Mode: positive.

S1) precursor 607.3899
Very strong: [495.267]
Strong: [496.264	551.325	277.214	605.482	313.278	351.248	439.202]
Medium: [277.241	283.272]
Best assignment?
Neutral losses: C4H8 to 551.325. Formula: undetermined. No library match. It comes off at 620 s.

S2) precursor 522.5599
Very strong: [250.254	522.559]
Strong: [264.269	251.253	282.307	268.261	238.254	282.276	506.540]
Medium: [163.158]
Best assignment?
Formula: undetermined. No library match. It comes off at 637 s.

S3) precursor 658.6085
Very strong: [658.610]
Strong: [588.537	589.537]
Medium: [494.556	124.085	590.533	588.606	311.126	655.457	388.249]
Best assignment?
Best ion formula, uncertain: C41H81NNaO3+. Another ion of the same compound would help confirm this. It comes off at 727 s.

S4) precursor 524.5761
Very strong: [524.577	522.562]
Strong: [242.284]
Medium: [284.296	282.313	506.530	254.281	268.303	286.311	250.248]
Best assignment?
Best ion formula, uncertain: C35H74NO+. It comes off at 652 s.

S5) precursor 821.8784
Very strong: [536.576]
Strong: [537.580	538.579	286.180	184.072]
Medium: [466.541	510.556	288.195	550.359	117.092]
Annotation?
By mass alone: 117.092 C6H13O2+. Formula: undetermined. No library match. It comes off at 624 s.

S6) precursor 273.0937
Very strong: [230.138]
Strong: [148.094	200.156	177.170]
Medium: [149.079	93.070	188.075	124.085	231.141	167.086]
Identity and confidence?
By mass alone: 167.086 C13H11+, 93.070 C7H9+. Formula: undetermined. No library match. It comes off at 647 s.

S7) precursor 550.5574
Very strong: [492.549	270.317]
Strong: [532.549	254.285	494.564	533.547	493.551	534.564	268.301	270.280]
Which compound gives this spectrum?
Best ion formula, uncertain: C36H72NO2+. It comes off at 717 s.

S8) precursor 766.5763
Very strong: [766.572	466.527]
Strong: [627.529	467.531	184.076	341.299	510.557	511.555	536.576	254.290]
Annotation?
Best ion formula, uncertain: C44H81NO7P+. It comes off at 629 s.

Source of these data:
Source given for the study: Pseudomonas aeruginosa group
MS platform: maXis
Study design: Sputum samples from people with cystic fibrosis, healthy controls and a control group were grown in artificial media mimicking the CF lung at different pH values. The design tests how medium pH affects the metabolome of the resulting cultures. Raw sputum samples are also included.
This injection: health: cystic fibrosis; material: sputum culture in artificial CF medium; setting: pH 5
Project: WinCF pH Experiments
